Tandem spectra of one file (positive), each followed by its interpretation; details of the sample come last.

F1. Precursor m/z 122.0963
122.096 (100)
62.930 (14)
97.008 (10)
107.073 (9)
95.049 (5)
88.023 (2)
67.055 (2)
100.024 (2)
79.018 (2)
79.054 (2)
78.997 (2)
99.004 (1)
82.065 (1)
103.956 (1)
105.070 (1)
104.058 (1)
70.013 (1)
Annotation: Best ion formula, uncertain: C8H12N+. Observed at 1.6 min.

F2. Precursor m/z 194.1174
194.118 (100) "precursor"
135.044 (65) "C8H7O2+"
58.066 (19) "C3H8N+"
111.968 (4)
107.049 (2)
136.048 (2)
118.032 (1)
Annotation: [M]+ of C11H16NO2; a weak lead is (4-carboxyphenyl)methyl-trimethylazanium, C[N+](C)(C)Cc1ccc(C(=O)O)cc1 or something close to it. Confidence 0.52. Observed at 1.6 min.
Ranked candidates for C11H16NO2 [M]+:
- (4-carboxyphenyl)methyl-trimethylazanium, C[N+](C)(C)Cc1ccc(C(=O)O)cc1: 48%
- (3-carboxyphenyl)methyl-trimethylazanium, C[N+](C)(C)Cc1cccc(C(=O)O)c1: 6%
- none of these: 46%

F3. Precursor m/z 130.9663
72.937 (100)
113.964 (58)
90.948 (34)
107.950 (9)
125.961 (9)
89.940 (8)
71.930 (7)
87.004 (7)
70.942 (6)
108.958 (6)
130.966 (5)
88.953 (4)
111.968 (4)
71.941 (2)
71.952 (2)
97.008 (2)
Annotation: Reads as inorganic or metal-containing ion. Confidence 0.80. Observed at 1.7 min.

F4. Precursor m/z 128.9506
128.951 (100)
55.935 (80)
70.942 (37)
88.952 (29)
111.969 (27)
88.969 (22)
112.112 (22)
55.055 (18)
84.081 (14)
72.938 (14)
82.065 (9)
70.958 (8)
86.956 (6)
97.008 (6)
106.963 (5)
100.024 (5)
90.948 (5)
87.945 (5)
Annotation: Reads as inorganic or metal-containing ion. Confidence 0.80. Observed at 1.7 min.

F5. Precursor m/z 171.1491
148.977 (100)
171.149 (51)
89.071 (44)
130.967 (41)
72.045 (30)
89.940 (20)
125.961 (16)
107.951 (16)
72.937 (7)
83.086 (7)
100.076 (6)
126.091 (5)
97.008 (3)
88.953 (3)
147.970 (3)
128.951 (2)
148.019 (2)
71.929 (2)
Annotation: Best ion formula, uncertain: C9H19N2O+. Much of the strong signal is not assigned to this ion. Observed at 1.7 min.

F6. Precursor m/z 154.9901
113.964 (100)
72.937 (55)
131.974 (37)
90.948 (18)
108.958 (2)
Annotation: Reads as inorganic or metal-containing ion. Confidence 0.80. Observed at 1.7 min.

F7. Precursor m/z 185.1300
126.091 (100) "C7H12NO+"
83.086 (31) "C6H11+"
84.960 (29)
185.129 (22) "precursor"
55.055 (9) "C4H7+"
143.997 (8)
102.970 (7)
168.102 (5) "C9H14NO2+"
124.076 (5) "C7H10NO+"
142.087 (4) "C7H12NO2+"
127.095 (2)
140.107 (2)
125.024 (2)
Annotation: Likely formula C9H16N2O2 ([M+H]+, ion C9H17N2O2+). Confidence 0.85. Observed at 1.7 min.

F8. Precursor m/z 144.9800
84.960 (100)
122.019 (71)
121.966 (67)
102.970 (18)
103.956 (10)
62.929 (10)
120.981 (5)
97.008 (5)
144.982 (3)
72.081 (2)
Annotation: Reads as inorganic or metal-containing ion. Confidence 0.80. Observed at 1.7 min.

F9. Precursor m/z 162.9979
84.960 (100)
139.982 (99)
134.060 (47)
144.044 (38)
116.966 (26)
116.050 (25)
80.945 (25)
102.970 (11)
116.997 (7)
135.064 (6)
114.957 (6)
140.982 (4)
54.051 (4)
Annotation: Reads as inorganic or metal-containing ion. Confidence 0.80. Observed at 1.7 min.

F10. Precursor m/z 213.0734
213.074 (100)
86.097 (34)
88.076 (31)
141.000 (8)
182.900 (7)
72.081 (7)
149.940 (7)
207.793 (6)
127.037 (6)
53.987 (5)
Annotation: Not annotated. Observed at 1.8 min.

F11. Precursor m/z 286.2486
128.107 (100) "C7H14NO+"
286.249 (60) "precursor"
142.123 (12) "C8H16NO+"
129.111 (3)
67.059 (2)
Annotation: Likely formula C15H31N3O2 ([M+H]+, ion C15H32N3O2+). A better scan would help confirm this. Confidence 0.78. Observed at 1.9 min.
Ranked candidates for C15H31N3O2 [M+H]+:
- CCCC(=O)NCCCCNCCCNC(=O)CCC (in silico): 8%
- CC(C)C(=O)NCCCCNCCCNC(=O)C(C)C (in silico): 5%
- none of these: 87%

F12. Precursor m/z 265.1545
72.081 (100) "C4H10N+"
166.086 (19) "C9H12NO2+"
120.081 (13) "C8H10N+"
55.055 (4)
163.123 (4)
208.883 (3)
226.893 (3)
129.841 (2)
Annotation: [M+H]+ of C14H20N2O3; a weak lead is Valylphenylalanine, CC(C)C(N)C(=O)NC(Cc1ccccc1)C(=O)O or something close to it. Class: Carboxylic acids and derivatives. Confidence 0.58. Observed at 1.9 min.
Ranked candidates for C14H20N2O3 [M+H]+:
- Valylphenylalanine, CC(C)C(N)C(=O)NC(Cc1ccccc1)C(=O)O: 58%
- none of these: 42%

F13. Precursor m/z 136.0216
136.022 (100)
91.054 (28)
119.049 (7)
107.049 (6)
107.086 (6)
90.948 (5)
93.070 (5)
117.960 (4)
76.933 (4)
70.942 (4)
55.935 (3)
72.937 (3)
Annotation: Reads as inorganic or metal-containing ion. A better scan would help confirm this. Confidence 0.78. Observed at 1.9 min.

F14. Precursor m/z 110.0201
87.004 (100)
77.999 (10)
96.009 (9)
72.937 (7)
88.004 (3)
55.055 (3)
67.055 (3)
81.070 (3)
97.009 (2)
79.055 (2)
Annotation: Likely magnesium adduct ion: MgC2H4N3O+. A better scan would help confirm this. Confidence 0.90. Observed at 1.9 min.

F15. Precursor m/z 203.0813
157.076 (100) "C10H9N2+"
203.081 (80) "precursor"
86.097 (36)
146.117 (13)
143.118 (13)
160.075 (10) "C10H10NO+"
130.065 (8) "C9H8N+"
91.942 (5)
Annotation: Likely formula C11H10N2O2 ([M+H]+, ion C11H11N2O2+). Confidence 0.87. Observed at 2.0 min.

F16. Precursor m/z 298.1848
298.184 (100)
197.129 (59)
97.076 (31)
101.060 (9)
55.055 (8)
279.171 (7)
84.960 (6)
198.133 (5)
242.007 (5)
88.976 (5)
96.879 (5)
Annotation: Small ions: 101.060 C5H9O2+, 97.076 C5H9N2+, 55.055 C4H7+. Observed at 2.0 min.

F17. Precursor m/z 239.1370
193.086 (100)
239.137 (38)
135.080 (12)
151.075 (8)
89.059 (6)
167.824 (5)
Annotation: Small ions: 135.080 C9H11O+, 89.059 C4H9O2+. Observed at 2.0 min.

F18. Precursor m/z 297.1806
297.181 (100) "precursor"
197.129 (15) "C10H17N2O2+"
97.076 (10) "C5H9N2+"
232.928 (4)
101.060 (4) "C5H9O2+"
55.055 (3) "C4H7+"
250.938 (3)
83.049 (1) "C5H7O+"
86.097 (1) "C5H12N+"
198.132 (1)
196.116 (1)
186.923 (1)
158.928 (1)
102.104 (1)
270.311 (1)
202.998 (1)
Annotation: Best ion formula, uncertain: C15H25N2O4+. Confidence 0.63. Observed at 2.1 min.

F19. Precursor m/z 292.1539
292.154 (100) "precursor"
274.143 (50) "C16H20NO3+"
246.150 (27)
91.912 (3)
Annotation: Likely formula C16H21NO4 ([M+H]+, ion C16H22NO4+). Confidence 0.89. Observed at 2.1 min.

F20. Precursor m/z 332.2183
173.129 (100) "C8H17N2O2+"
201.124 (25) "C9H17N2O3+"
72.081 (24) "C4H10N+"
74.060 (9) "C3H8NO+"
129.102 (8) "C6H13N2O+"
194.005 (7)
101.071 (6) "C4H9N2O+"
91.915 (6)
314.200 (6)
115.982 (6)
Annotation: Likely formula C15H29N3O5 ([M+H]+, ion C15H30N3O5+). Class: Carboxylic acids and derivatives. Confidence 0.98. Observed at 2.1 min.
Ranked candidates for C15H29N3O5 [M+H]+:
- Thr-Val-Leu, CC(C)CC(NC(=O)C(NC(=O)C(N)C(C)O)C(C)C)C(=O)O: 21%
- Thr-Val-Ile, CCC(C)C(NC(=O)C(NC(=O)C(N)C(C)O)C(C)C)C(=O)O: 9%
- none of these: 70%

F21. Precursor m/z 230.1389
156.102 (100) "C8H14NO2+"
174.112 (76) "C8H16NO3+"
230.140 (23) "precursor"
84.960 (20)
192.911 (16)
101.060 (7) "C5H9O2+"
210.921 (6)
70.033 (4)
72.973 (4)
114.972 (4)
51.030 (4)
Annotation: Best ion formula, uncertain: C11H20NO4+. Another ion of the same compound would help confirm this. Confidence 0.69. Observed at 2.1 min.

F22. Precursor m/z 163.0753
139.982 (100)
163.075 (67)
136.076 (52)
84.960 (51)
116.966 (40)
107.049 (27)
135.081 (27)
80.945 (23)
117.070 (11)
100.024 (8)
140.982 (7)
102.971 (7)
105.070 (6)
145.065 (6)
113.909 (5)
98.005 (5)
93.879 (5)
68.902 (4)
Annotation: The ion is C10H11O2+. Much of the strong signal is not assigned to this ion. Observed at 2.1 min.

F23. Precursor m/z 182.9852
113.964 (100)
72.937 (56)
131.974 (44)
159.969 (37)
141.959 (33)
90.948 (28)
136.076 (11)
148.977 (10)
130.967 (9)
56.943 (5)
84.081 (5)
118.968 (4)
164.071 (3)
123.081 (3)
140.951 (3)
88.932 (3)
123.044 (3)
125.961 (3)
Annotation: Reads as inorganic or metal-containing ion. Confidence 0.80. Observed at 2.1 min.

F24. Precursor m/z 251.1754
251.176 (100) "precursor"
232.929 (30)
86.061 (30) "C4H8NO+"
163.087 (26) "C9H11N2O+"
181.098 (24) "C9H13N2O2+"
135.092 (10) "C8H11N2+"
71.086 (7) "C5H11+"
84.961 (6)
151.087 (6) "C8H11N2O+"
236.759 (6)
51.978 (4)
Annotation: Likely formula C14H22N2O2 ([M+H]+, ion C14H23N2O2+). Class: Benzene and substituted derivatives. Confidence 0.87. Observed at 2.1 min.

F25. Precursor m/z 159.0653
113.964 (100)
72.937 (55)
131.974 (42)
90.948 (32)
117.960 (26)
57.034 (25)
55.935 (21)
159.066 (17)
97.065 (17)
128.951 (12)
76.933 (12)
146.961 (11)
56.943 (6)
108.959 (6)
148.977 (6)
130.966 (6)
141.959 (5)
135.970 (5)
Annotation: Best ion formula, uncertain: C7H11O4+. This spectrum alone may not be enough to confirm it. Much of the strong signal is not assigned to this ion. Observed at 2.1 min.

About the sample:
Species: Rattus norvegicus
Mass spectrometer: Q Exactive
Study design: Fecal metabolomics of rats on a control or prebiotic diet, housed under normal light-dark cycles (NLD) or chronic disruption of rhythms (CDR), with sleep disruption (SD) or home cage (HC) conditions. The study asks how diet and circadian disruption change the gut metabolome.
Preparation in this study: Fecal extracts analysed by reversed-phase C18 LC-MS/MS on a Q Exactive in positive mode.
Sample: treatment: control diet; setting: chronic disruption of rhythms; material: feces
Study: ONR Primary - Rat - fecal
Tags: ONR, Stool, metabolomics, sleep, GNPS
